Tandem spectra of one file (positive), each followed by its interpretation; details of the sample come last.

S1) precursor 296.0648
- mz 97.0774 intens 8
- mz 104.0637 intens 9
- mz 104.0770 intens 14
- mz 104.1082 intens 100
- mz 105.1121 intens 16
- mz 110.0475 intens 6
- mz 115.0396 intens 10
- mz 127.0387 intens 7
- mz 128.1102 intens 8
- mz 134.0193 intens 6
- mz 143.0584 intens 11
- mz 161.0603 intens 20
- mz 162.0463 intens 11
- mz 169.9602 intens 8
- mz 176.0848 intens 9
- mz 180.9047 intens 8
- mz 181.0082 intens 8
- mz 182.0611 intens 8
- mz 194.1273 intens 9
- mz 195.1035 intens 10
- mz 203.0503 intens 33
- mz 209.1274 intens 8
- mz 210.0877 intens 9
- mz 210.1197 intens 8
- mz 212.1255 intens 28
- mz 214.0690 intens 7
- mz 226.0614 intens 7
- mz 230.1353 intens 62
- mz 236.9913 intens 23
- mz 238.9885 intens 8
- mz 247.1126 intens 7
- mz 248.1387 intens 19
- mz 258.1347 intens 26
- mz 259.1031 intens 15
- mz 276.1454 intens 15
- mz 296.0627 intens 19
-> Tentative composition C8H20KNO6P+. A better scan would help confirm this. Retention 16 s.

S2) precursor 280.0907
- mz 104.1075 intens 34 <C5H14NO+ choline>
- mz 105.1126 intens 3
- mz 143.0636 intens 3
- mz 161.0750 intens 3
- mz 166.0820 intens 5
- mz 198.1122 intens 6
- mz 216.1237 intens 15
- mz 217.1283 intens 8
- mz 221.0182 intens 100 <C5H11NaO6P+ (*CCOP(=O)([O-])OCC(O)CO)>
- mz 222.0225 intens 6
- mz 244.1142 intens 8
- mz 245.1238 intens 3
- mz 280.0870 intens 6
-> [M+Na]+ of C8H20NO6P, probably Glycero-3-phosphocholine, C[N+](C)(C)CCOP(=O)([O-])OCC(O)CO. Class: Glycerophospholipids. Retention 16 s.
Structure candidates for C8H20NO6P [M+Na]+, most likely first: Glycero-3-phosphocholine, C[N+](C)(C)CCOP(=O)([O-])OCC(O)CO (0.88); not listed (0.12)

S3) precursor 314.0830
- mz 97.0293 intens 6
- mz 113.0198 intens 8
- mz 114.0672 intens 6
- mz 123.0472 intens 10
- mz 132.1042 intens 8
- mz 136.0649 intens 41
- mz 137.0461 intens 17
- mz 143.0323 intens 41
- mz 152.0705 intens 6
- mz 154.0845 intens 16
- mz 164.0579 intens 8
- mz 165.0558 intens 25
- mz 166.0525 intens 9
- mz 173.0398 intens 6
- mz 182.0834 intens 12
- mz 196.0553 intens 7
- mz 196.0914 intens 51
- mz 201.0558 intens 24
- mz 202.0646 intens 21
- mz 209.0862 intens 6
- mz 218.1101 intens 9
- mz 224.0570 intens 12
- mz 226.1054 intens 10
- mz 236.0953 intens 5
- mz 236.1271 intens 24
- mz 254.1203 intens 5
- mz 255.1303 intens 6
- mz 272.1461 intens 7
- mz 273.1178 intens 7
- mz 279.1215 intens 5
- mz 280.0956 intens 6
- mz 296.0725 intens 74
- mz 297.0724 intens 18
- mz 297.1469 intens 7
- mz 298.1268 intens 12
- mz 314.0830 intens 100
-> The ion is C11H17NNaO8+. A better scan would help confirm this. Retention 23 s.

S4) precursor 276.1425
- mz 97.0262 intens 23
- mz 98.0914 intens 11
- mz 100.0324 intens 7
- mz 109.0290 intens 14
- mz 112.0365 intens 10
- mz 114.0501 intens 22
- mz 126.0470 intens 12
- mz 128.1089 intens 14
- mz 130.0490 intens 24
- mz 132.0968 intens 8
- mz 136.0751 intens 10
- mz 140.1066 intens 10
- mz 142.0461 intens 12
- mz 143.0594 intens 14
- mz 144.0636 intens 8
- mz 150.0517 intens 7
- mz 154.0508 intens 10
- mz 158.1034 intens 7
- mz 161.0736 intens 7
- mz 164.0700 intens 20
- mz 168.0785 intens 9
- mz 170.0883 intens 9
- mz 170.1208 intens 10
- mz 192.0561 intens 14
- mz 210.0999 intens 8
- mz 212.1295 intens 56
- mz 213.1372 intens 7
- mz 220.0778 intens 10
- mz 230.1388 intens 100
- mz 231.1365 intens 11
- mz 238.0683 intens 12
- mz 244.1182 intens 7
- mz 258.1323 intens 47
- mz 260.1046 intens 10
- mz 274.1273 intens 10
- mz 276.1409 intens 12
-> The ion is C12H22NO6+. Retention 29 s.

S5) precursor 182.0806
- mz 95.0495 intens 44 <C6H7O+ (C3H5NO2 lost)>
- mz 96.0527 intens 7
- mz 97.0306 intens 11
- mz 98.9855 intens 10
- mz 103.0546 intens 10 <C8H7+ (CH5NO3 lost)>
- mz 107.0511 intens 41
- mz 108.0541 intens 11
- mz 108.0772 intens 9
- mz 108.9959 intens 5
- mz 109.0678 intens 13
- mz 110.0682 intens 7
- mz 118.0615 intens 5
- mz 119.0270 intens 12
- mz 119.0493 intens 100 <C8H7O+ (CH5NO2 lost)>
- mz 120.0535 intens 20
- mz 121.0742 intens 5
- mz 123.0217 intens 12
- mz 123.0434 intens 62 <C7H7O2+ (C2H5NO lost)>
- mz 124.0556 intens 6
- mz 125.0031 intens 8
- mz 125.0748 intens 7
- mz 135.0984 intens 9
- mz 136.0367 intens 8
- mz 136.0750 intens 82 <C8H10NO+ (CH2O2 lost)>
- mz 136.1006 intens 8
- mz 137.0618 intens 8
- mz 138.0718 intens 8
- mz 141.0706 intens 6
- mz 147.0411 intens 22
- mz 147.1201 intens 6
- mz 148.0492 intens 5
- mz 152.0807 intens 9
- mz 164.0993 intens 5
- mz 165.0962 intens 5
-> Likely formula C9H11NO3 ([M+H]+, ion C9H12NO3+). A better scan would help confirm this. Retention 30 s.
Structure candidates for C9H11NO3 [M+H]+, most likely first: Tyrosine, NC(Cc1ccc(O)cc1)C(=O)O (0.27); o-Tyrosine, NC(Cc1ccccc1O)C(=O)O (0.03); 3-Hydroxyphenylalanine, NC(Cc1cccc(O)c1)C(=O)O (0.03); not listed (0.67)

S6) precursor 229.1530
- mz 96.0605 intens 7
- mz 100.0736 intens 17
- mz 107.0627 intens 6
- mz 121.0786 intens 8
- mz 122.0839 intens 24 <C7H10N2+•>
- mz 123.0910 intens 7 <C7H11N2+>
- mz 135.0909 intens 66 <C8H11N2+ (C3H10O3 lost)>
- mz 136.0984 intens 31 <C8H12N2+•>
- mz 137.1077 intens 57 <C8H13N2+ (C3H8O3 lost)>
- mz 138.1156 intens 26
- mz 149.1056 intens 62 <C9H13N2+ (C2H8O3 lost)>
- mz 150.0806 intens 7
- mz 150.1070 intens 12
- mz 151.0831 intens 11
- mz 151.1224 intens 66 <C9H15N2+ (C2H6O3 lost)>
- mz 152.1060 intens 9 <C9H14NO+ (C2H7NO2 lost)>
- mz 152.1255 intens 12
- mz 163.1251 intens 28
- mz 165.1043 intens 12
- mz 165.1370 intens 11 <C10H17N2+ (CH2O2 + H2O lost)>
- mz 167.1166 intens 23 <C9H15N2O+ (C2H6O2 lost)>
- mz 178.1015 intens 7
- mz 179.1181 intens 18 <C10H15N2O+ (CH6O2 lost)>
- mz 181.1340 intens 29 <C10H17N2O+ (CH4O2 lost)>
- mz 182.1373 intens 6
- mz 191.1175 intens 29
- mz 193.1336 intens 59 <C11H17N2O+ (2 H2O lost)>
- mz 194.1431 intens 10
- mz 195.1099 intens 7
- mz 209.1269 intens 27
- mz 210.1267 intens 11
- mz 211.1457 intens 30
- mz 212.1476 intens 11
- mz 227.0775 intens 7
- mz 227.1383 intens 100
- mz 229.1544 intens 52 <C11H21N2O3+ precursor>
-> Tentative composition C11H21N2O3+. Retention 34 s.

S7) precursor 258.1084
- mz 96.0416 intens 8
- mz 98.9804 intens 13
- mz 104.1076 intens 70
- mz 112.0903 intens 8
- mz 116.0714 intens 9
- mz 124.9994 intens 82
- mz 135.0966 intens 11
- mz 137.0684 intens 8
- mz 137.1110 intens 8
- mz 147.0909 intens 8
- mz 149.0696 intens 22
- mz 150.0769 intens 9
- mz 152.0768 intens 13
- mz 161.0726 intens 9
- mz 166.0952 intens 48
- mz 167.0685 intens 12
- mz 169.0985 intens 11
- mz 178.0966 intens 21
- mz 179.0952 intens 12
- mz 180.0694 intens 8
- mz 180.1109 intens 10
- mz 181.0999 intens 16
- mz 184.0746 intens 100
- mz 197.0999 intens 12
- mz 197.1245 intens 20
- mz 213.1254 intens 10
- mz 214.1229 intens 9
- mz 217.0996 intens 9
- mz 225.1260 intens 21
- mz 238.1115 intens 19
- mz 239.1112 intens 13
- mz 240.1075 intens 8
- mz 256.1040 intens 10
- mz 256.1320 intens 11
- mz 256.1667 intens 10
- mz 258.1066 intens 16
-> Tentative composition C8H21NO6P+. Retention 39 s.

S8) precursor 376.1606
- mz 96.0461 intens 4
- mz 110.0572 intens 5
- mz 120.0820 intens 4
- mz 122.0957 intens 4 <C8H12N+>
- mz 125.0653 intens 3
- mz 135.0948 intens 4
- mz 136.0592 intens 5 <C4H10NO4+>
- mz 136.0766 intens 10
- mz 140.0665 intens 6
- mz 166.0854 intens 6 <C9H12NO2+>
- mz 168.0620 intens 4
- mz 168.0969 intens 4
- mz 169.0612 intens 4
- mz 178.0857 intens 22 <C10H12NO2+>
- mz 188.0643 intens 4
- mz 188.0922 intens 6 <C8H14NO4+>
- mz 196.0960 intens 32 <C10H14NO3+>
- mz 197.1007 intens 8
- mz 209.0955 intens 5 <C15H13O+>
- mz 210.0863 intens 4
- mz 213.1158 intens 6
- mz 214.0348 intens 4
- mz 214.1072 intens 100 <C10H16NO4+>
- mz 215.1095 intens 9
- mz 216.1221 intens 5 <C10H18NO4+>
- mz 221.1314 intens 4
- mz 223.1035 intens 4
- mz 241.1133 intens 4
- mz 245.0952 intens 29
- mz 246.1012 intens 4
- mz 251.1043 intens 4
- mz 259.1038 intens 4
- mz 261.1572 intens 3
- mz 285.1803 intens 4
- mz 305.1326 intens 4
- mz 360.0945 intens 5
-> Likely formula C16H25NO9 ([M+H]+, ion C16H26NO9+). Retention 44 s.

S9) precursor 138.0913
- mz 95.0639 intens 15
- mz 102.0470 intens 11 <C8H6+•>
- mz 103.0541 intens 100 <C8H7+ (H2O + NH3 lost)>
- mz 104.0572 intens 14
- mz 106.0563 intens 6
- mz 107.0549 intens 8
- mz 109.0740 intens 8
- mz 111.0570 intens 6
- mz 119.0262 intens 9
- mz 119.0550 intens 6
- mz 121.0406 intens 5
- mz 121.0653 intens 41 <C8H9O+ (NH3 lost)>
- mz 122.0731 intens 11 <C8H10O+•>
-> Tentative composition C8H12NO+. The call may need more than this one scan. Retention 48 s.

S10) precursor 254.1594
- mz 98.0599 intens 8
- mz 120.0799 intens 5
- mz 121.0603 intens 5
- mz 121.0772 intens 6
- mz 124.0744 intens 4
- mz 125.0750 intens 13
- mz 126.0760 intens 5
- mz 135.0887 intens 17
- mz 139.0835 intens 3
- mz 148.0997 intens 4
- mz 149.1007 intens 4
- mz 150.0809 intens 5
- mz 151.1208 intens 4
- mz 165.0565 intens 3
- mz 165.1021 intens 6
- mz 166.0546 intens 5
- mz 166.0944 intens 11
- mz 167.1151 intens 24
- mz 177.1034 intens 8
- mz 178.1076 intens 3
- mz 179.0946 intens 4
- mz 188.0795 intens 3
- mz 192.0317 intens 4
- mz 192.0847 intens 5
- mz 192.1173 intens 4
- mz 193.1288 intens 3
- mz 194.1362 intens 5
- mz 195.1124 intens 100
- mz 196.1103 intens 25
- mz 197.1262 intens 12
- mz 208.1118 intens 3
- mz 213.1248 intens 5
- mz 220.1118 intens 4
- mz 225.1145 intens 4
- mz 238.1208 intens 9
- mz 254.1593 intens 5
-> Tentative composition C10H24NO6+. The call may need more than this one scan. Some main peaks are unassigned, so the spectrum may be mixed. Retention 62 s.

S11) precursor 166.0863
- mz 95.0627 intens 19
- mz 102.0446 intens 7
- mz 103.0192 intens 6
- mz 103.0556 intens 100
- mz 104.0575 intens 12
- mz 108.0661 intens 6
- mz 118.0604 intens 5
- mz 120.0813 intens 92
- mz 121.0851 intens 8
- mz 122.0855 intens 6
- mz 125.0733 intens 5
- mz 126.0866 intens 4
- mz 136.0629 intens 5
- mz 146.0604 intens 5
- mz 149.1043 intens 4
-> Tentative composition C9H12NO2+. A better scan would help confirm this. Retention 78 s.

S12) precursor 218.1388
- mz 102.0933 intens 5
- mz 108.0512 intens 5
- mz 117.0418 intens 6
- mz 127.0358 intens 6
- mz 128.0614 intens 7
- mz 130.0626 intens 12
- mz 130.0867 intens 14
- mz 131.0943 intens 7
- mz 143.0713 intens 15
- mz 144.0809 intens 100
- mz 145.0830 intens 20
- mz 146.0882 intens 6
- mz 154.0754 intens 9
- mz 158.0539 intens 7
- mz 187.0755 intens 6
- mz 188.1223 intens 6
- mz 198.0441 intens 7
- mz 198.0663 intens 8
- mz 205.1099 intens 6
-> Fragments with one fitting formula: 130.0867 C6H12NO2+. Formula candidates: C10H20NO4+ (score 0.36, explains 47%). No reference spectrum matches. Retention 78 s.

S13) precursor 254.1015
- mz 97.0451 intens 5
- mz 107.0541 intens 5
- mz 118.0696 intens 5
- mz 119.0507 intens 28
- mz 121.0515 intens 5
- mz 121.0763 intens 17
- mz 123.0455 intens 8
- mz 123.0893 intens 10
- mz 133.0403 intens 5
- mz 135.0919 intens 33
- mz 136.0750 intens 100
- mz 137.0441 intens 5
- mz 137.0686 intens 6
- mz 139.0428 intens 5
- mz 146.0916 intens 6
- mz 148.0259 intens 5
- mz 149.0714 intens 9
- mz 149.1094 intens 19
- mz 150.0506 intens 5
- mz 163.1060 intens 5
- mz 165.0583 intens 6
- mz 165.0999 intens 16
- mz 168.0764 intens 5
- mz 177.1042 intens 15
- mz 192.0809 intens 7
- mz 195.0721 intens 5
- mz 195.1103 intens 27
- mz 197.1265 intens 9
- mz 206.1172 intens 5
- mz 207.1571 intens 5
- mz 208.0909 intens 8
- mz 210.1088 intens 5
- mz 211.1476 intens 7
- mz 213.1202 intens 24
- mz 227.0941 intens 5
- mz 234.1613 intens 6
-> Tentative composition C12H16NO5+. Some main peaks are unassigned, so the spectrum may be mixed. Retention 107 s.

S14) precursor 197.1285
- mz 106.0688 intens 5
- mz 109.0490 intens 3
- mz 110.0502 intens 4
- mz 117.0703 intens 8 <C9H9+ (CH8N2O2 lost)>
- mz 118.0595 intens 8
- mz 119.0479 intens 6 <C8H7O+ (C2H10N2O lost)>
- mz 119.0707 intens 10
- mz 132.0579 intens 4
- mz 132.0827 intens 13
- mz 133.0847 intens 7
- mz 134.0947 intens 100 <C9H12N+ (CH5NO2 lost)>
- mz 135.1013 intens 13
- mz 136.0785 intens 4
- mz 137.0592 intens 5 <C8H9O2+ (C2H8N2 lost)>
- mz 150.0579 intens 4
- mz 154.0499 intens 5
- mz 161.1087 intens 15
- mz 162.1015 intens 5
- mz 174.9754 intens 3
- mz 181.0941 intens 5
-> Tentative composition C10H17N2O2+. The call may need more than this one scan. Retention 127 s.

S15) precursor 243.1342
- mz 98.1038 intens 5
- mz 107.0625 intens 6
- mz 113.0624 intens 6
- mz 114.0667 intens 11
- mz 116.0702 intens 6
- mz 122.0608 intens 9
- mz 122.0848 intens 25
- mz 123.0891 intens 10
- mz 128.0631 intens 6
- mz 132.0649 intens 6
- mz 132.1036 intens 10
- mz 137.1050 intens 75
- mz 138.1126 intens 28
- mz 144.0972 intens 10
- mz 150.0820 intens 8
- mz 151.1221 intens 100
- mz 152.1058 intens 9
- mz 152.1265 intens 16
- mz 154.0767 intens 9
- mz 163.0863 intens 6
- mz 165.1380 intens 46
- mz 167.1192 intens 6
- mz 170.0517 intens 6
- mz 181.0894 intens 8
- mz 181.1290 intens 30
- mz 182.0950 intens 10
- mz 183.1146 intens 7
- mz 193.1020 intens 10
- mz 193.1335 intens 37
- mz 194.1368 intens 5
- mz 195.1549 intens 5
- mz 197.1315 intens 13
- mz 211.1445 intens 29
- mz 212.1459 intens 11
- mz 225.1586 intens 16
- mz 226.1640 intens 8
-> Tentative composition C11H19N2O4+. A better scan would help confirm this. Retention 145 s.

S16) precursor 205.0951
- mz 103.0459 intens 5
- mz 109.0116 intens 6
- mz 115.0562 intens 12
- mz 116.0564 intens 7
- mz 117.0597 intens 16
- mz 118.0290 intens 7 <C7H4NO+ (C4H9NO lost)>
- mz 118.0652 intens 82 <C8H8N+ (C3H5NO2 lost)>
- mz 119.0670 intens 13
- mz 125.0070 intens 5
- mz 130.0638 intens 10 <C9H8N+ (C2H5NO2 lost)>
- mz 132.0790 intens 30
- mz 134.0981 intens 5
- mz 136.0567 intens 5
- mz 142.0599 intens 18
- mz 143.0704 intens 47
- mz 144.0433 intens 5 <C9H6NO+ (C2H7NO lost)>
- mz 144.0803 intens 40 <C10H10N+ (CH3NO2 lost)>
- mz 146.0598 intens 100 <C9H8NO+ (C2H5NO lost)>
- mz 147.0617 intens 8
- mz 148.0758 intens 7 <C9H10NO+ (C2H3NO lost)>
- mz 151.0761 intens 6
- mz 154.0369 intens 5
- mz 159.0923 intens 12 <C10H11N2+ (CH2O2 lost)>
- mz 160.0622 intens 6
- mz 160.1123 intens 5
- mz 161.1109 intens 8
- mz 163.0849 intens 5 <C9H11N2O+ (C2H2O lost)>
- mz 170.0562 intens 15
- mz 178.0856 intens 13 <C10H12NO2+ (HCN lost)>
- mz 188.0681 intens 14
- mz 190.0769 intens 5
- mz 205.0929 intens 6
-> Tentatively Tryptophan, NC(Cc1c[nH]c2ccccc12)C(=O)O (C11H12N2O2, [M+H]+). Class: Indoles and derivatives. Retention 146 s.
Structure candidates for C11H12N2O2 [M+H]+, most likely first: Tryptophan, NC(Cc1c[nH]c2ccccc12)C(=O)O (0.70); not listed (0.30)

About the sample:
Source given for the study: animalia
Mass spectrometer: maXis
Preparation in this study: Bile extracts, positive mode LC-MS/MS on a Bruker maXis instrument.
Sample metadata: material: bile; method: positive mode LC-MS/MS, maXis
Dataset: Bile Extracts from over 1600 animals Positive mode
Keywords: Bile Acids, Animals, Bile Salts
